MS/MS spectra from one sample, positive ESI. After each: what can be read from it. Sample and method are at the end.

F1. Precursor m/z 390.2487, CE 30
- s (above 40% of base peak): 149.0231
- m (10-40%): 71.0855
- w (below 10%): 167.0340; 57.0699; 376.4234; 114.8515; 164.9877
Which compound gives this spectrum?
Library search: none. No confident formula. By mass alone: 71.0855 C5H11+, 57.0699 C4H9+. It comes off at 14.6 min.

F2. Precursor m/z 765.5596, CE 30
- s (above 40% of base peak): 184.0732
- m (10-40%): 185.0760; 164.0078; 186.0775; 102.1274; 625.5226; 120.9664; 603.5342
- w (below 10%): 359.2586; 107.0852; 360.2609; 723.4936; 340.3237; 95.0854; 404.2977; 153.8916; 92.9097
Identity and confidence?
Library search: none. No confident formula. By mass alone: 107.0852 C8H11+, 102.1274 C6H16N+, 95.0854 C7H11+. It comes off at 14.6 min.

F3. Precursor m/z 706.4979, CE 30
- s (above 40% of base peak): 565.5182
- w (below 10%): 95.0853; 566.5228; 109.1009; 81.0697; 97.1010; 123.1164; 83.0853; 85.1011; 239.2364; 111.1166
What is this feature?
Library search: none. No confident formula. By mass alone: 109.1009 C8H13+, 97.1010 C7H13+, 95.0853 C7H11+, 81.0697 C6H9+. The spectrum may be mixed. It comes off at 14.6 min.

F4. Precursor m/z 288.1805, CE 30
- s (above 40% of base peak): 106.0859 [C4H12NO2+]; 88.0755 [C4H10NO+]
- m (10-40%): 227.2006; 77.1048; 77.0012
Identity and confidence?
Composition C14H26NO5+; not identified further. This scan alone may not settle the call. Estimated probability 0.96. The spectrum may be mixed. It comes off at 14.6 min.

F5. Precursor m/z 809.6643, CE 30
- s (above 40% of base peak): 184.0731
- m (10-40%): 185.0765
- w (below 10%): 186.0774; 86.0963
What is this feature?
Ion formula probably C44H92N2O8P+. The selected precursor is its M+2 isotope peak. Estimated probability 0.64. It comes off at 14.6 min.

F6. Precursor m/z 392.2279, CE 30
- s (above 40% of base peak): 149.0230 [C8H5O3+]; 150.0265
- m (10-40%): 71.0855 [C5H11+]; 167.0338 [C8H7O4+]
- w (below 10%): 57.0697 [C4H9+]; 168.0372; 97.0644 [C6H9O+]; 107.1291; 284.8788
Annotation?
Ion formula probably C18H34NO8+. The call may need more than this one scan. Estimated probability 0.73. The spectrum may be mixed. It comes off at 14.6 min.

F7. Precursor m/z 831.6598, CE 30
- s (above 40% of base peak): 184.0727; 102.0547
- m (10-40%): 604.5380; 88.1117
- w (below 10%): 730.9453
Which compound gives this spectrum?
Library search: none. No confident formula. By mass alone: 102.0547 C4H8NO2+, 88.1117 C5H14N+. It comes off at 14.6 min.

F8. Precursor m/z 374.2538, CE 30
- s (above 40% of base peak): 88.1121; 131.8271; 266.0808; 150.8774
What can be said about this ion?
Ion formula probably C19H36NO6+. This scan alone may not settle the call. Some main peaks are unassigned, so the spectrum may be mixed. The spectrum may be mixed. It comes off at 14.6 min.

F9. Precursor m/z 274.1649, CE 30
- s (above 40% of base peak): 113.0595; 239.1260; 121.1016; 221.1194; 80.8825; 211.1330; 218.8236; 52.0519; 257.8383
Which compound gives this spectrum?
Ion formula probably C13H24NO5+. It comes off at 14.6 min.

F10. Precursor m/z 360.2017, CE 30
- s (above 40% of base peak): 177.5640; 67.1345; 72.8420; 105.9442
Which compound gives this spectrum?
Ion formula probably C17H30NO7+. Another ion of the same compound would help confirm this. Some main peaks are unassigned, so the spectrum may be mixed. The spectrum may be mixed. It comes off at 14.6 min.

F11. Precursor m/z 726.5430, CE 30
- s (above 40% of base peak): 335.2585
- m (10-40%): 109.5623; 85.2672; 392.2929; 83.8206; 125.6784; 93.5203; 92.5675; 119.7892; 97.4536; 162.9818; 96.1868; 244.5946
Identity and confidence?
Composition C41H77NO7P+; not identified further. Some main peaks are unassigned, so the spectrum may be mixed. It comes off at 14.6 min.

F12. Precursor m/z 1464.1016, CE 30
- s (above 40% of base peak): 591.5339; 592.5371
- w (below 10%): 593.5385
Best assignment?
Ion formula probably C80H157N2O16P2+. Another ion of the same compound would help confirm this. Some main peaks are unassigned, so the spectrum may be mixed. It comes off at 14.6 min.

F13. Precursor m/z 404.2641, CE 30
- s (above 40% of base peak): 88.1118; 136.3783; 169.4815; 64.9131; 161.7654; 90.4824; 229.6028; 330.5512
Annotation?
Ion formula probably C20H38NO7+. Another ion of the same compound would help confirm this. Some main peaks are unassigned, so the spectrum may be mixed. It comes off at 14.6 min.

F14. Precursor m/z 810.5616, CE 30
- s (above 40% of base peak): 184.0731
- m (10-40%): 185.0765; 222.0134 [C4H10NNaO6P+]; 186.0778
- w (below 10%): 86.0963 [C5H12N+]; 120.9659
Best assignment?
Ion formula probably C43H82NNaO9P+. Class: Glycerophospholipids. Another ion of the same compound would help confirm this. Estimated probability 0.72. The spectrum may be mixed. It comes off at 14.6 min.

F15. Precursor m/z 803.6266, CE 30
- s (above 40% of base peak): 184.0731 [C5H15NO4P+]
- m (10-40%): 185.0766; 186.0779
- w (below 10%): 86.0963
Identity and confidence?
A weak lead: PC 36:2, C44H84NO8P, [M+NH4]+. Another ion of the same compound would help confirm this. Estimated probability 0.58. It comes off at 14.6 min.

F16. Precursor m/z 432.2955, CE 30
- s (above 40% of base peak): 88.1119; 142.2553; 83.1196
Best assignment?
Ion formula probably C22H42NO7+. This scan alone may not settle the call. Some main peaks are unassigned, so the spectrum may be mixed. The spectrum may be mixed. It comes off at 14.6 min.

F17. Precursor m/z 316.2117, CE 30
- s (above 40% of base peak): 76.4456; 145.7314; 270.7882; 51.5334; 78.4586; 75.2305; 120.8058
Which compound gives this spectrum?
Ion formula probably C16H30NO5+. This scan alone may not settle the call. Some main peaks are unassigned, so the spectrum may be mixed. It comes off at 14.6 min.

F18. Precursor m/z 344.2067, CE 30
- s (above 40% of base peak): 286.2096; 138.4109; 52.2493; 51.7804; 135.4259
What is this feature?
Ion formula probably C17H30NO6+. Another ion of the same compound would help confirm this. Some main peaks are unassigned, so the spectrum may be mixed. It comes off at 14.6 min.

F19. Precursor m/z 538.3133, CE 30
- s (above 40% of base peak): 339.2896 [C21H39O3+]
- m (10-40%): 102.0544 [C4H8NO2+]
- w (below 10%): 305.7241; 65.9068; 199.8940
What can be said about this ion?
Ion formula probably C25H49NO9P+. Estimated probability 0.56. It comes off at 14.6 min.
Ranked candidates for C25H48NO9P [M+H]+: CCCCCCCCC=CCCCCCCCC(=O)OCC(O)COP(=O)(O)OCC(N)C(=O)OC 0.30; CCCCCCCCC=CCCCCCCCC(=O)OCC(O)COP(=O)(O)OC(C)C(N)C(=O)O 0.04; other 0.66

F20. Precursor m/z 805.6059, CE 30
- s (above 40% of base peak): 102.0547 [C4H8NO2+]; 184.0729 [C5H15NO4P+]
- m (10-40%): 591.5554
- w (below 10%): 121.1015 [C9H13+]; 747.5377; 150.1389
What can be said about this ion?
Ion formula probably C43H86N2O9P+. Another ion of the same compound would help confirm this. Estimated probability 0.70. It comes off at 14.6 min.

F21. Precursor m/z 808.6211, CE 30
- s (above 40% of base peak): 184.0732 [C5H15NO4P+]
- m (10-40%): 185.0765
Best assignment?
Ion formula probably C47H87NO7P+. The spectrum may be mixed. It comes off at 14.6 min.

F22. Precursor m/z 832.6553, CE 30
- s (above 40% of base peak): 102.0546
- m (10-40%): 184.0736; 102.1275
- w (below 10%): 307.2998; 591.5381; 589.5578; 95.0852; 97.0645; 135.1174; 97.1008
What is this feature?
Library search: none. No confident formula. By mass alone: 102.1275 C6H16N+, 102.0546 C4H8NO2+, 95.0852 C7H11+. It comes off at 14.6 min.

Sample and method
Species: Caenorhabditis elegans
Mass spectrometer: Thermo Orbitrap ID-X Tribrid
Study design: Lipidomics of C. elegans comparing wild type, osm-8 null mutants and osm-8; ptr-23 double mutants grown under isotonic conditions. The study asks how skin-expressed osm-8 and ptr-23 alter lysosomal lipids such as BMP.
Time: day 1 adult
Genotype: wild type
Material: whole worms (day 1 adults)
Medium: NGM plates with OP50, 51 mM NaCl
Method: positive mode lipidomics, C18
Project: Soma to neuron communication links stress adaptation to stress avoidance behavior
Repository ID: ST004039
